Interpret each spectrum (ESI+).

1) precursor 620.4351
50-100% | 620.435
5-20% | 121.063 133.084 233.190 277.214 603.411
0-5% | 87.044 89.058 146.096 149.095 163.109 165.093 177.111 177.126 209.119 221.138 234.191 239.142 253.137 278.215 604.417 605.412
Tentatively Igepal CA, CC(C)(C)CC(C)(C)c1ccc(OCCOCCOCCOCCOCCOCCOCCOCCOCCO)cc1 (C32H58O10, [M+NH4]+). Class: Benzene and substituted derivatives. Confidence 0.56. RT 607 s.
Chance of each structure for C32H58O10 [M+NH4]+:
Igepal CA, CC(C)(C)CC(C)(C)c1ccc(OCCOCCOCCOCCOCCOCCOCCOCCOCCO)cc1, p=56%
CCCCCCCCc1ccc(OCCOCCOCCOCCOCCOCCOCCOCCOCCO)cc1, p=13%
not listed, p=31%
Peak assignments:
620.435 precursor
603.411 C32H59O10+ (loss of NH3)
277.214 C18H29O2+
239.142 C17H19O+
233.190 C16H25O+
221.138 C10H21O5+
209.119 C15H15N+•
177.126 C12H17O+
177.111 C8H17O4+
149.095 C10H13O+
87.044 C4H7O2+

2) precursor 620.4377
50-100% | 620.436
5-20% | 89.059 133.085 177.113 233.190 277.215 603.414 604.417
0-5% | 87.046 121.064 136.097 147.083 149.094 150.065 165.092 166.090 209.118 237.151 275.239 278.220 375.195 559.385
The ion is C32H62NO10+. Class: Benzene and substituted derivatives. Confidence 0.99. RT 606 s.
Peak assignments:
620.436 precursor
559.385 C30H55O9+ (loss of C2H7NO)
277.215 C18H29O2+
233.190 C16H25O+
209.118 C15H15N+•
177.113 C8H17O4+
165.092 C10H13O2+
133.085 C6H13O3+
121.064 C8H9O+
89.059 C4H9O2+

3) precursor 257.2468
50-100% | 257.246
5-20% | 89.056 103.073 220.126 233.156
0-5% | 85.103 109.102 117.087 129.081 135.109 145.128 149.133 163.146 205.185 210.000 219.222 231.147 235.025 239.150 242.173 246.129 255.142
Best ion formula, uncertain: C16H33O2+. RT 608 s.

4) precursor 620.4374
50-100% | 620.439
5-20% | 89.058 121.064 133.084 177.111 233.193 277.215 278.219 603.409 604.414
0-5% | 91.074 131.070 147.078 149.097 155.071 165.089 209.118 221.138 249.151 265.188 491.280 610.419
Best ion formula, uncertain: C32H62NO10+. Confidence 0.58. RT 604 s.
Chance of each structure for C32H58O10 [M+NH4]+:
CCCCCCCCc1ccc(OCCOCCOCCOCCOCCOCCOCCOCCOCCO)cc1, p=38%
CC(C)CCCCCc1ccc(OCCOCCOCCOCCOCCOCCOCCOCCOCCO)cc1, p=5%
not listed, p=57%
Peak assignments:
620.439 precursor
603.409 C32H59O10+ (loss of NH3)
491.280 C24H43O10+ (loss of C8H19N)
277.215 C18H29O2+
221.138 C10H21O5+
209.118 C12H17O3+
177.111 C8H17O4+
155.071 C8H11O3+
149.097 C10H13O+
131.070 C6H11O3+
121.064 C8H9O+
91.074 C4H11O2+

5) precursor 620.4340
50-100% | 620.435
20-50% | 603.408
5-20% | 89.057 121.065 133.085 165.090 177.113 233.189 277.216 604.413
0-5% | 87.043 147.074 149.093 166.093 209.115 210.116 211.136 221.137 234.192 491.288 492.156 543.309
Tentatively Igepal CA, CC(C)(C)CC(C)(C)c1ccc(OCCOCCOCCOCCOCCOCCOCCOCCOCCO)cc1 (C32H58O10, [M+NH4]+). Confidence 0.57. RT 615 s.
Chance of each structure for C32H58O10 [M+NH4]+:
Igepal CA, CC(C)(C)CC(C)(C)c1ccc(OCCOCCOCCOCCOCCOCCOCCOCCOCCO)cc1, p=57%
CCCCCCCCc1ccc(OCCOCCOCCOCCOCCOCCOCCOCCOCCO)cc1, p=13%
not listed, p=30%
Peak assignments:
620.435 precursor
603.408 C32H59O10+ (loss of NH3)
277.216 C18H29O2+
233.189 C16H25O+
221.137 C10H21O5+
209.115 C12H17O3+
177.113 C8H17O4+
165.090 C10H13O2+
133.085 C6H13O3+
121.065 C8H9O+
87.043 C4H7O2+

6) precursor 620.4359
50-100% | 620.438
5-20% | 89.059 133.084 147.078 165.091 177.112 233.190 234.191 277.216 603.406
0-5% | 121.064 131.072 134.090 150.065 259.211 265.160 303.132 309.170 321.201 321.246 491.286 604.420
Tentatively Igepal CA, CC(C)(C)CC(C)(C)c1ccc(OCCOCCOCCOCCOCCOCCOCCOCCOCCO)cc1 (C32H58O10, [M+NH4]+). Confidence 0.55. RT 603 s.
Chance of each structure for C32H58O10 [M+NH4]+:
Igepal CA, CC(C)(C)CC(C)(C)c1ccc(OCCOCCOCCOCCOCCOCCOCCOCCOCCO)cc1, p=55%
CCCCCCCCc1ccc(OCCOCCOCCOCCOCCOCCOCCOCCOCCO)cc1, p=13%
not listed, p=32%
Peak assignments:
620.438 precursor
603.406 C32H59O10+ (loss of NH3)
491.286 C24H43O10+ (loss of C8H19N)
321.246 C23H31N+•
309.170 C17H25O5+
303.132 C13H21NO7+•
277.216 C18H29O2+
233.190 C16H25O+
177.112 C8H17O4+
165.091 C10H13O2+
121.064 C8H9O+
89.059 C4H9O2+

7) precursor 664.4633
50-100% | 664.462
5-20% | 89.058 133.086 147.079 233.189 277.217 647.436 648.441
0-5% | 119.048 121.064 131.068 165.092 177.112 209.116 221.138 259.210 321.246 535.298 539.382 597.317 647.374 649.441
Tentatively Oxtoxynol-10, CC(C)(C)CC(C)(C)c1ccc(OCCOCCOCCOCCOCCOCCOCCOCCOCCOCCO)cc1 (C34H62O11, [M+NH4]+). Class: Benzene and substituted derivatives. Confidence 0.57. RT 612 s.
Chance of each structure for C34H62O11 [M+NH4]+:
Oxtoxynol-10, CC(C)(C)CC(C)(C)c1ccc(OCCOCCOCCOCCOCCOCCOCCOCCOCCOCCO)cc1, p=57%
CCCCCCCCc1ccc(OCCOCCOCCOCCOCCOCCOCCOCCOCCOCCO)cc1, p=10%
CCCCCC(C)(C)c1ccc(OCCOCCOCCOCCOCCOCCOCCOCCOCCOCCO)cc1, p=4%
not listed, p=29%
Peak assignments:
664.462 precursor
647.436 C34H63O11+ (loss of NH3)
321.246 C23H31N+•
277.217 C18H29O2+
233.189 C16H25O+
221.138 C10H21O5+
209.116 C12H17O3+
177.112 C8H17O4+
147.079 C10H11O+
133.086 C6H13O3+
121.064 C8H9O+
119.048 C8H7O+

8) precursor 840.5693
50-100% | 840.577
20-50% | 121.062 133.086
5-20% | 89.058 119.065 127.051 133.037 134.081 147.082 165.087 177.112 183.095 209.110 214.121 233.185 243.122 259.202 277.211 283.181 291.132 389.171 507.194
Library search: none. Formula: undetermined. Fragments with one fitting formula: 134.081 C5H12NO3+, 133.086 C6H13O3+. Possible markers: 133.086 (polyethylene glycol unit). RT 606 s.

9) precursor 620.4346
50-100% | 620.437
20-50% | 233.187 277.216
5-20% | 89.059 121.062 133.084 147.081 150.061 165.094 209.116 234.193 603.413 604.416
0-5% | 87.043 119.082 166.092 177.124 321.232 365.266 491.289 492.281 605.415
[M+NH4]+ of C32H58O10; a weak lead is CCCCCCCCc1ccc(OCCOCCOCCOCCOCCOCCOCCOCCOCCO)cc1 or something close to it. A better scan would help confirm this. Confidence 0.50. RT 612 s.
Chance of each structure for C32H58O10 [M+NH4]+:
CCCCCCCCc1ccc(OCCOCCOCCOCCOCCOCCOCCOCCOCCO)cc1, p=35%
Igepal CA, CC(C)(C)CC(C)(C)c1ccc(OCCOCCOCCOCCOCCOCCOCCOCCOCCO)cc1, p=30%
CC(C)CCCCCc1ccc(OCCOCCOCCOCCOCCOCCOCCOCCOCCO)cc1, p=3%
not listed, p=32%
Peak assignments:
620.437 precursor
492.281 C23H42NO10+ (loss of C9H20)
277.216 C18H29O2+
233.187 C16H25O+
209.116 C12H17O3+
147.081 C10H11O+
89.059 C4H9O2+
87.043 C4H7O2+

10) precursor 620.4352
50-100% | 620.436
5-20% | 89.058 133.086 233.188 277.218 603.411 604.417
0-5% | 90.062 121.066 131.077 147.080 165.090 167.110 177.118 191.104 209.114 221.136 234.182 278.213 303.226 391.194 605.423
[M+NH4]+ of C32H58O10; a weak lead is CCCCCCCCc1ccc(OCCOCCOCCOCCOCCOCCOCCOCCOCCO)cc1 or something close to it. A better scan would help confirm this. Confidence 0.50. RT 613 s.
Chance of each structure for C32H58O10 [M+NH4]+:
CCCCCCCCc1ccc(OCCOCCOCCOCCOCCOCCOCCOCCOCCO)cc1, p=25%
Igepal CA, CC(C)(C)CC(C)(C)c1ccc(OCCOCCOCCOCCOCCOCCOCCOCCOCCO)cc1, p=25%
not listed, p=50%
Peak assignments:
620.436 precursor
603.411 C32H59O10+ (loss of NH3)
391.194 C18H31O9+
233.188 C16H25O+
221.136 C10H21O5+
165.090 C10H13O2+
147.080 C10H11O+
133.086 C6H13O3+

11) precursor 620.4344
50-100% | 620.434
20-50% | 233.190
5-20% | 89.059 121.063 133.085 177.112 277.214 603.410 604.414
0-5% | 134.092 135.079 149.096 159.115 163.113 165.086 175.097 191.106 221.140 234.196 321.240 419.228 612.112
Tentatively Igepal CA, CC(C)(C)CC(C)(C)c1ccc(OCCOCCOCCOCCOCCOCCOCCOCCOCCO)cc1 (C32H58O10, [M+NH4]+). Confidence 0.56. RT 609 s.
Chance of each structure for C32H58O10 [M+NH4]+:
Igepal CA, CC(C)(C)CC(C)(C)c1ccc(OCCOCCOCCOCCOCCOCCOCCOCCOCCO)cc1, p=56%
CCCCCCCCc1ccc(OCCOCCOCCOCCOCCOCCOCCOCCOCCO)cc1, p=13%
not listed, p=31%
Peak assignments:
620.434 precursor
603.410 C32H59O10+ (loss of NH3)
419.228 C20H35O9+
321.240 C20H33O3+
277.214 C18H29O2+
233.190 C16H25O+
191.106 C12H15O2+
177.112 C8H17O4+
175.097 C8H15O4+
149.096 C10H13O+
135.079 C9H11O+
133.085 C6H13O3+
121.063 C8H9O+
89.059 C4H9O2+

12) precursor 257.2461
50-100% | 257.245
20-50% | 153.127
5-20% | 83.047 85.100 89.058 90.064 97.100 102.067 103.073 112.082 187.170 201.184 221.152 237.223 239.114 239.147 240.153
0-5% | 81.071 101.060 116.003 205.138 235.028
C16H33O2+; most likely C16H32O2 as [M+H]+. No structure assigned. RT 607 s.

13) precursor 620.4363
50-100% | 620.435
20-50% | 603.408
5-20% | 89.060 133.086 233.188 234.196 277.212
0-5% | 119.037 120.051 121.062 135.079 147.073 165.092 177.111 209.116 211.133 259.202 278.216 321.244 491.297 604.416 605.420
Tentatively Igepal CA, CC(C)(C)CC(C)(C)c1ccc(OCCOCCOCCOCCOCCOCCOCCOCCOCCO)cc1 (C32H58O10, [M+NH4]+). Confidence 0.55. RT 610 s.
Chance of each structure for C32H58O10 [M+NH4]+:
Igepal CA, CC(C)(C)CC(C)(C)c1ccc(OCCOCCOCCOCCOCCOCCOCCOCCOCCO)cc1, p=55%
CCCCCCCCc1ccc(OCCOCCOCCOCCOCCOCCOCCOCCOCCO)cc1, p=13%
not listed, p=32%
Peak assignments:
620.435 precursor
603.408 C32H59O10+ (loss of NH3)
321.244 C23H31N+•
234.196 C16H26O+•
233.188 C16H25O+
211.133 C12H19O3+
209.116 C12H17O3+
177.111 C8H17O4+
133.086 C6H13O3+
89.060 C4H9O2+

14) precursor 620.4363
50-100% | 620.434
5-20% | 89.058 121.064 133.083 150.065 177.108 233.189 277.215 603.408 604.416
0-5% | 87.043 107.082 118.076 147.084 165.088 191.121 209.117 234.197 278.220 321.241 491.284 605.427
Tentatively Igepal CA, CC(C)(C)CC(C)(C)c1ccc(OCCOCCOCCOCCOCCOCCOCCOCCOCCO)cc1 (C32H58O10, [M+NH4]+). Confidence 0.57. RT 611 s.
Chance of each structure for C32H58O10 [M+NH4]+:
Igepal CA, CC(C)(C)CC(C)(C)c1ccc(OCCOCCOCCOCCOCCOCCOCCOCCOCCO)cc1, p=57%
CCCCCCCCc1ccc(OCCOCCOCCOCCOCCOCCOCCOCCOCCO)cc1, p=13%
not listed, p=30%
Peak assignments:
620.434 precursor
603.408 C32H59O10+ (loss of NH3)
491.284 C24H43O10+ (loss of C8H19N)
321.241 C20H33O3+
277.215 C18H29O2+
234.197 C16H26O+•
233.189 C16H25O+
209.117 C12H17O3+
121.064 C8H9O+
89.058 C4H9O2+
87.043 C4H7O2+

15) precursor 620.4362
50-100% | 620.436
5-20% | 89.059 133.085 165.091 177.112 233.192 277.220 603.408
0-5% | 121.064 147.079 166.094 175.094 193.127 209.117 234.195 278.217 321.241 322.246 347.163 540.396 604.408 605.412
C32H62NO10+; most likely C32H58O10 as [M+NH4]+. No structure assigned. Confidence 0.85. RT 618 s.
Chance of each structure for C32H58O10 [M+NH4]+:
CCCCCCCCc1ccc(OCCOCCOCCOCCOCCOCCOCCOCCOCCO)cc1, p=44%
CC(C)CCCCCc1ccc(OCCOCCOCCOCCOCCOCCOCCOCCOCCO)cc1, p=11%
not listed, p=45%
Peak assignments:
620.436 precursor
603.408 C32H59O10+ (loss of NH3)
540.396 C31H56O7+•
321.241 C20H33O3+
209.117 C12H17O3+
177.112 C8H17O4+
165.091 C10H13O2+
133.085 C6H13O3+
121.064 C8H9O+
89.059 C4H9O2+

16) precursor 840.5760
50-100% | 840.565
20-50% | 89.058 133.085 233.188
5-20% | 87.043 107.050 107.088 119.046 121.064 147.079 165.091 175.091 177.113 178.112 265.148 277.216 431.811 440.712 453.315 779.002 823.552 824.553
Best ion formula, uncertain: C46H83NO10P+. The call may need more than this one scan. Confidence 0.62. RT 605 s.
Peak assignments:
840.565 precursor
453.315 C33H41O+
277.216 C18H29O2+
233.188 C16H25O+
165.091 C10H13O2+
147.079 C10H11O+
121.064 C8H9O+
107.050 C7H7O+
87.043 C4H7O2+

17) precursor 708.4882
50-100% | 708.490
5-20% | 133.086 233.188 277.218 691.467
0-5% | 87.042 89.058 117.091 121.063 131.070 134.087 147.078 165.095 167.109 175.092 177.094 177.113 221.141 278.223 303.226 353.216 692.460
The ion is C36H70NO12+. A better scan would help confirm this. RT 616 s.

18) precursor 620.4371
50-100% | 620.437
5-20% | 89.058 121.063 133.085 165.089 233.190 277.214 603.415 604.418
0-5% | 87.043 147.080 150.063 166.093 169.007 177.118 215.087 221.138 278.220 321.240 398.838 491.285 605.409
The ion is C32H62NO10+. Confidence 0.99. RT 616 s.
Peak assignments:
620.437 precursor
491.285 C24H43O10+ (loss of C8H19N)
321.240 C20H33O3+
277.214 C18H29O2+
233.190 C16H25O+
221.138 C10H21O5+
147.080 C10H11O+
133.085 C6H13O3+
121.063 C8H9O+
89.058 C4H9O2+
87.043 C4H7O2+

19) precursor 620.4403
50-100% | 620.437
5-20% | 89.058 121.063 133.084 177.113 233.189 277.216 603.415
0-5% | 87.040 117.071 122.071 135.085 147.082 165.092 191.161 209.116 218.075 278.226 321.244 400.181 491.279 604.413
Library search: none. Formula: undetermined. Losses from the precursor: NH3 to 603.415. Fragments with one fitting formula: 89.058 C4H9O2+. Possible markers: 89.058 (polyethylene glycol unit). RT 605 s.

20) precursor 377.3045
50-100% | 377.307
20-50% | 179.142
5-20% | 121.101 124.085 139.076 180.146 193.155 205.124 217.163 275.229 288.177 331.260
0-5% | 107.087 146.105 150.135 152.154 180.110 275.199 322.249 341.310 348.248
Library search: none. Candidate ion formulas, none certain: C24H41O3+, score 0.29. Fragments with one fitting formula: 121.101 C9H13+. RT 617 s.

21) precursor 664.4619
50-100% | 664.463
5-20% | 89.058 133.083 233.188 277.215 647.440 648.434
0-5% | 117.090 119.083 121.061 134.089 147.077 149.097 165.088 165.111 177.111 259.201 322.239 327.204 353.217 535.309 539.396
The ion is C34H66NO11+. Confidence 0.99. RT 613 s.
Peak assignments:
664.463 precursor
648.434 C33H62NO11+ (loss of CH4)
539.396 C31H55O7+ (loss of C3H11NO4)
535.309 C26H47O11+ (loss of C8H19N)
353.217 C16H33O8+
277.215 C18H29O2+
233.188 C16H25O+
177.111 C8H17O4+
165.111 C7H17O4+
117.090 C6H13O2+
89.058 C4H9O2+

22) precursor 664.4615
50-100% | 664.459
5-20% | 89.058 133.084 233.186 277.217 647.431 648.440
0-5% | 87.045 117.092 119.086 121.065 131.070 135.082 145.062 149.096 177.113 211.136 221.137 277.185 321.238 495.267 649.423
Tentatively Oxtoxynol-10, CC(C)(C)CC(C)(C)c1ccc(OCCOCCOCCOCCOCCOCCOCCOCCOCCOCCO)cc1 (C34H62O11, [M+NH4]+). Confidence 0.56. RT 614 s.
Chance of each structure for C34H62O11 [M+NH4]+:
Oxtoxynol-10, CC(C)(C)CC(C)(C)c1ccc(OCCOCCOCCOCCOCCOCCOCCOCCOCCOCCO)cc1, p=56%
CCCCCCCCc1ccc(OCCOCCOCCOCCOCCOCCOCCOCCOCCOCCO)cc1, p=10%
CCCCCC(C)(C)c1ccc(OCCOCCOCCOCCOCCOCCOCCOCCOCCOCCO)cc1, p=4%
not listed, p=30%
Peak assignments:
664.459 precursor
647.431 C34H63O11+ (loss of NH3)
277.217 C18H29O2+
221.137 C10H21O5+
177.113 C11H15NO+•
149.096 C10H13O+
131.070 C6H11O3+
121.065 C8H9O+
119.086 C9H11+
117.092 C6H13O2+
87.045 C4H7O2+

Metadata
Organism or sample type: Citrus sinensis
Acquired on: maXis 4G
Study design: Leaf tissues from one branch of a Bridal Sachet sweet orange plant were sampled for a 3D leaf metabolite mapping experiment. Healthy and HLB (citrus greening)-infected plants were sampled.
This injection: extract: ethanol (100%); material: leaf
Study: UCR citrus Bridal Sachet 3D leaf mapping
Tags: citrus, orange, HLB, greening, leaf
